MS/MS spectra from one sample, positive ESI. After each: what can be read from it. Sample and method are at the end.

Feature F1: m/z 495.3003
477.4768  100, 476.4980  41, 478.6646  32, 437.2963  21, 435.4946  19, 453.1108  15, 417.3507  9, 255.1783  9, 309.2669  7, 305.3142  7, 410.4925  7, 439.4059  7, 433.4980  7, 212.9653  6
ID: Best ion formula, uncertain: C29H45NaO3P+. This ion alone may not settle the call. It comes off at 36.4 min.

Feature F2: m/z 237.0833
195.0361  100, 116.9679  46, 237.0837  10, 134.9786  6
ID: Reads as calcium adduct ion (CaC8H21O3S+). (p = 0.93). It comes off at 36.0 min.

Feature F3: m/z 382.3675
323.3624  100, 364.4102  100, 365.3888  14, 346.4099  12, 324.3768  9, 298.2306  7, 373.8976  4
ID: Best ion formula, uncertain: C24H48NO2+. Some main peaks are unassigned, so the spectrum may be mixed. It comes off at 36.8 min.

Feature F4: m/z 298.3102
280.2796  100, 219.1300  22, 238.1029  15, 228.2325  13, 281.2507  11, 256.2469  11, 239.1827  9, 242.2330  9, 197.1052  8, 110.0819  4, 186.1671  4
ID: Composition C19H40NO+; not identified further. Some main peaks are unassigned, so the spectrum may be mixed. It comes off at 35.6 min.

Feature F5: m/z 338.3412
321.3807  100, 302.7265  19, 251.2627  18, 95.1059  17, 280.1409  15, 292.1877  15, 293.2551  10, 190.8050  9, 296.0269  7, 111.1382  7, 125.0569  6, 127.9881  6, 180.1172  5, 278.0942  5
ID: Composition C22H44NO+; not identified further. A better scan would help confirm this. Some main peaks are unassigned, so the spectrum may be mixed. It comes off at 36.1 min.

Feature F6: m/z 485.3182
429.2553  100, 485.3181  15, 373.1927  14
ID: Best ion formula, uncertain: C30H46O3P+. (p = 0.60). It comes off at 35.7 min.
Annotated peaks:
- 485.3181 C30H46O3P+ (precursor)
- 429.2553 C26H38O3P+
- 373.1927 C22H30O3P+

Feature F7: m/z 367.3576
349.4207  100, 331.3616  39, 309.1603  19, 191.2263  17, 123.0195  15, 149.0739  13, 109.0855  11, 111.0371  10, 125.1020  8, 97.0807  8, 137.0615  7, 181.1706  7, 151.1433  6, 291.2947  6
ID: Composition C24H47O2+; not identified further. A better scan would help confirm this. Some main peaks are unassigned, so the spectrum may be mixed. It comes off at 35.2 min.

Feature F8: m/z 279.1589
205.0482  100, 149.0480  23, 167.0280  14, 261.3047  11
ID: Composition C16H23O4+; not identified further. A better scan would help confirm this. Some main peaks are unassigned, so the spectrum may be mixed. It comes off at 36.6 min.

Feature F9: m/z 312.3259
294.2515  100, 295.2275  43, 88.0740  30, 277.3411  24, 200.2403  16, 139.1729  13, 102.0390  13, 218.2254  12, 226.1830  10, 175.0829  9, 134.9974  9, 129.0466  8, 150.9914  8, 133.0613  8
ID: Best ion formula, uncertain: C20H42NO+. Some main peaks are unassigned, so the spectrum may be mixed. It comes off at 36.5 min.

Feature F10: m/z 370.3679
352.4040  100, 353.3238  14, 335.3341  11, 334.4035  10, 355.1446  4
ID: Best ion formula, uncertain: C23H48NO2+. A better scan would help confirm this. Some main peaks are unassigned, so the spectrum may be mixed. It comes off at 35.4 min.

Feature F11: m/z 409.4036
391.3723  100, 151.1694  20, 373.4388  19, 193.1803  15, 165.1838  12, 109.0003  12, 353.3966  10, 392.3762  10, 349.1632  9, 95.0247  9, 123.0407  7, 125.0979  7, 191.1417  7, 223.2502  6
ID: Best ion formula, uncertain: C27H53O2+. A better scan would help confirm this. Some main peaks are unassigned, so the spectrum may be mixed. It comes off at 35.2 min.

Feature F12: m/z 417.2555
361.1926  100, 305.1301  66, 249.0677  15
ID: Likely formula C25H37O3P ([M+H]+, ion C25H38O3P+). Likely class: Benzene and substituted derivatives. (p = 0.90). It comes off at 36.2 min.
Structure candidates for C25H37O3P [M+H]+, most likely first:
- 8% CC(C)(C)c1ccc(OP(C)(=O)Oc2ccc(C(C)(C)C)cc2C(C)(C)C)cc1 (in silico)
- 5% Cc1ccc(OP(O)Oc2ccc(C(C)(C)C)cc2C(C)(C)C)c(C(C)(C)C)c1
- 4% Cc1cc(C(C)(C)C)ccc1OP(O)Oc1ccc(C(C)(C)C)cc1C(C)(C)C
- 83% other
Annotated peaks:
- 361.1926 C21H30O3P+
- 305.1301 C17H22O3P+
- 249.0677 C13H14O3P+

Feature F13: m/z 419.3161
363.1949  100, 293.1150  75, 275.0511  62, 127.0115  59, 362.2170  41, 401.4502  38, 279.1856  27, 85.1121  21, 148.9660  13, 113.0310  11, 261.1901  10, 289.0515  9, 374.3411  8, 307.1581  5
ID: Best ion formula, uncertain: C26H43O4+. A better scan would help confirm this. Some main peaks are unassigned, so the spectrum may be mixed. It comes off at 36.2 min.

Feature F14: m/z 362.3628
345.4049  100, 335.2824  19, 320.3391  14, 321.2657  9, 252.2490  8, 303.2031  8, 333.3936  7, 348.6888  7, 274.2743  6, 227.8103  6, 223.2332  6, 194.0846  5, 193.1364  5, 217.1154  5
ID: Best ion formula, uncertain: C21H48NO3+. This ion alone may not settle the call. Some main peaks are unassigned, so the spectrum may be mixed. It comes off at 35.5 min.

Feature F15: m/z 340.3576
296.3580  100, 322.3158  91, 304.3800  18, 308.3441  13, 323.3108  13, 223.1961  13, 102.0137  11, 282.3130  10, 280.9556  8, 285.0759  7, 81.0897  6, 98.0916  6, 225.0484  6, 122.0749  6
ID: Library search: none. No formula scored well. Mass differences fit HCl to 304.3800. It comes off at 36.6 min.

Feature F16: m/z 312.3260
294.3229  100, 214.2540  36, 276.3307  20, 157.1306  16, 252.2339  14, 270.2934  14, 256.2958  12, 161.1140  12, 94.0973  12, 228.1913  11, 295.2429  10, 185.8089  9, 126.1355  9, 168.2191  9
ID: Best ion formula, uncertain: C20H42NO+. It comes off at 35.1 min.

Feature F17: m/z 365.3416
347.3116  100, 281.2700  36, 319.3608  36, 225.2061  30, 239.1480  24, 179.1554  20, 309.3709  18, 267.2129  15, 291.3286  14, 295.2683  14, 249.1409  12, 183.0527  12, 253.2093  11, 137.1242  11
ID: Composition C24H45O2+; not identified further. A better scan would help confirm this. Some main peaks are unassigned, so the spectrum may be mixed. It comes off at 35.0 min.

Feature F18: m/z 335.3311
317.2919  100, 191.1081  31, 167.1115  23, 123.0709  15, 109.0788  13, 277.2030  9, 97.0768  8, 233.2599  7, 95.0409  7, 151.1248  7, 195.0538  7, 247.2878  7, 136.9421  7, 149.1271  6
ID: Composition C23H43O+; not identified further. A better scan would help confirm this. Some main peaks are unassigned, so the spectrum may be mixed. It comes off at 35.7 min.

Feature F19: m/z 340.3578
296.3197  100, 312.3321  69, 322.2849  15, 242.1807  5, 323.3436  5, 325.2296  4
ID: Composition C22H46NO+; not identified further. A better scan would help confirm this. Some main peaks are unassigned, so the spectrum may be mixed. It comes off at 35.5 min.

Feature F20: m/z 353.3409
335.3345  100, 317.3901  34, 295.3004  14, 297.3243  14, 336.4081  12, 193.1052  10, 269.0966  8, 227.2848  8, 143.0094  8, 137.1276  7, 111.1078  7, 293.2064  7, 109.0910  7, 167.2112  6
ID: Composition C23H45O2+; not identified further. A better scan would help confirm this. It comes off at 35.5 min.

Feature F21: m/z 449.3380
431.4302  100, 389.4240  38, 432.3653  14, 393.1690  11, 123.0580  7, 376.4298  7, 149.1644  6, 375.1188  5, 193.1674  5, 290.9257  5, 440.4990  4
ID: Best ion formula, uncertain: C26H45N2O4+. A better scan would help confirm this. Some main peaks are unassigned, so the spectrum may be mixed. It comes off at 35.8 min.

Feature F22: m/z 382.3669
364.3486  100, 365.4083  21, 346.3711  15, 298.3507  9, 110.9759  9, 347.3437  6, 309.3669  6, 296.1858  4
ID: Best ion formula, uncertain: C24H48NO2+. A better scan would help confirm this. Some main peaks are unassigned, so the spectrum may be mixed. It comes off at 35.8 min.

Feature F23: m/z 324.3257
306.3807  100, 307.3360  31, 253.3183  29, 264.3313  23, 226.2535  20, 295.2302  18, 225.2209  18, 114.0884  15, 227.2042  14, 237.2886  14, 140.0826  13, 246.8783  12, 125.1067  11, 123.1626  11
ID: Best ion formula, uncertain: C21H42NO+. A better scan would help confirm this. Some main peaks are unassigned, so the spectrum may be mixed. It comes off at 35.6 min.

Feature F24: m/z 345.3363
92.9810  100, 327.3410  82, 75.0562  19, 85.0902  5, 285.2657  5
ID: Best ion formula, uncertain: C21H45O3+. Some main peaks are unassigned, so the spectrum may be mixed. It comes off at 35.5 min.

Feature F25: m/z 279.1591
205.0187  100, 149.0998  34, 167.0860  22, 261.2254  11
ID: Composition C16H23O4+; not identified further. A better scan would help confirm this. Some main peaks are unassigned, so the spectrum may be mixed. It comes off at 35.6 min.

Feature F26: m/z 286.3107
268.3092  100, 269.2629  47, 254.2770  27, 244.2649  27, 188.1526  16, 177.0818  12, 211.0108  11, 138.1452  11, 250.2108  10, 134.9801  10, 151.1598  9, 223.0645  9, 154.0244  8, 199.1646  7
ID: Best ion formula, uncertain: C18H40NO+. A better scan would help confirm this. Some main peaks are unassigned, so the spectrum may be mixed. It comes off at 35.4 min.

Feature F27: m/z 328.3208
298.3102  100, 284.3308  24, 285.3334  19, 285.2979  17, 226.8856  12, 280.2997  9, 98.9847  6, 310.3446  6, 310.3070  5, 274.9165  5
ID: Best ion formula, uncertain: C20H42NO2+. (p = 0.75). It comes off at 35.0 min.
Annotated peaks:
- 298.3102 C19H40NO+
- 284.3308 C19H42N+
- 280.2997 C19H38N+

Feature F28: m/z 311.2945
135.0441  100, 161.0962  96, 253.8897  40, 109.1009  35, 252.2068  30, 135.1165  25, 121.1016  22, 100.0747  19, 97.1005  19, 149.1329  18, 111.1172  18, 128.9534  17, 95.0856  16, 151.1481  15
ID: Likely formula C20H38O2 ([M+H]+, ion C20H39O2+). It comes off at 35.3 min.

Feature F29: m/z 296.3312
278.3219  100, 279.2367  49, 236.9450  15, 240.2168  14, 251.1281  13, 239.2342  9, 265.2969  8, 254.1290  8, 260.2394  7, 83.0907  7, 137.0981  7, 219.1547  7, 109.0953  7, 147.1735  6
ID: Best ion formula, uncertain: C20H42N+. It comes off at 35.3 min.

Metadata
Species: Homo sapiens
Acquired on: LTQ Orbitrap Velos
Preparation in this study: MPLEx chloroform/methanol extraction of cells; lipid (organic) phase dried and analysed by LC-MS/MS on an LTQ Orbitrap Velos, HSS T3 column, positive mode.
Material: primary lung fibroblasts
Time: 48 h
Method: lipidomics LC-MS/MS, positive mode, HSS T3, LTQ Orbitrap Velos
Treatment: mock infection (no virus)
Study: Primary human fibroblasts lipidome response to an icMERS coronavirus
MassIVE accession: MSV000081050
